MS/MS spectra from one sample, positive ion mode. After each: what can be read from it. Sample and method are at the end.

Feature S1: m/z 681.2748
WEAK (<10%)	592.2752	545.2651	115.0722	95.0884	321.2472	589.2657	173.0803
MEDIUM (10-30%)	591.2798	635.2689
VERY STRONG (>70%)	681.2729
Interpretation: Precursor loses CH2O2 to 635.2689. No confident formula. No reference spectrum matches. Retention time: 1149 s.

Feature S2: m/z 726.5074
WEAK (<10%)	294.2782 [C19H36NO+]	726.5140 [precursor]	585.4792	724.2872	563.5118	135.1165 [C10H15+]	684.4678
MEDIUM (10-30%)	164.0055	120.9677 [C2H2O4P+]
VERY STRONG (>70%)	589.5179
Interpretation: Best ion formula, uncertain: C40H73NO8P+. Likely class: Glycerophospholipids. Retention time: 1152 s.

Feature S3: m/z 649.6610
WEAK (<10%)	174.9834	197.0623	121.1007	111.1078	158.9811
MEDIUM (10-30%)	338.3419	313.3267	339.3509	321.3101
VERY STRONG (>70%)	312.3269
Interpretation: Formula candidates: C42H85N2O2+ (score 0.13, explains 46%). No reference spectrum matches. Retention time: 1193 s.

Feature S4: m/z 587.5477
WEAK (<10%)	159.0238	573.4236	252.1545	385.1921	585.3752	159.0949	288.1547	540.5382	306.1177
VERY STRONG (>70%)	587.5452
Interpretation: Best ion formula, uncertain: C36H72N2NaO2+. This ion alone may not settle the call. Retention time: 1203 s.

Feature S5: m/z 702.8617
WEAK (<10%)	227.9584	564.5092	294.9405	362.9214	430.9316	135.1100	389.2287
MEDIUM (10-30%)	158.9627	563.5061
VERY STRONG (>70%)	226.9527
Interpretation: Reads as salt cluster ion (C7H14O21P2Na9+). This scan alone may not settle the call. Retention time: 1211 s.

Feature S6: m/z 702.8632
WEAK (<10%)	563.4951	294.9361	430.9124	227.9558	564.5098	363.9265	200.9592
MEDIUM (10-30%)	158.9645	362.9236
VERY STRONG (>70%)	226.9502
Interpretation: Reads as salt cluster ion (C7H14O21P2Na9+). This scan alone may not settle the call. Retention time: 1217 s.

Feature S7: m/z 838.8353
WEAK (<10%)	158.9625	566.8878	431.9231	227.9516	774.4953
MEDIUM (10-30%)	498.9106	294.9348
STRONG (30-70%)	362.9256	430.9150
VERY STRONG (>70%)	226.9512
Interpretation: Reads as salt cluster ion (C12H8O20F6Na11+). Retention time: 1217 s.

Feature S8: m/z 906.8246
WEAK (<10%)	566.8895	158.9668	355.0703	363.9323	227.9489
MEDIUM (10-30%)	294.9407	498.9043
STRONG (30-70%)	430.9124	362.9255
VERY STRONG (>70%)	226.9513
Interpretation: Reads as salt cluster ion (C13H13O26Na14+). Retention time: 1218 s.

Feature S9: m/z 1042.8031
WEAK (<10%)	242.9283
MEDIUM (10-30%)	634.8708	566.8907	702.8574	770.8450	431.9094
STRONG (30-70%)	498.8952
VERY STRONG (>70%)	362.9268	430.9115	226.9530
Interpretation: Reads as salt cluster ion (C15H13O28F3Na15+). Retention time: 1219 s.

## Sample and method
Organism listed for the study: Colostethus panamansis
Mass spectrometer: maXis
Extract: ethyl acetate
Medium: R2A broth
Setting: dorsal skin
Dataset: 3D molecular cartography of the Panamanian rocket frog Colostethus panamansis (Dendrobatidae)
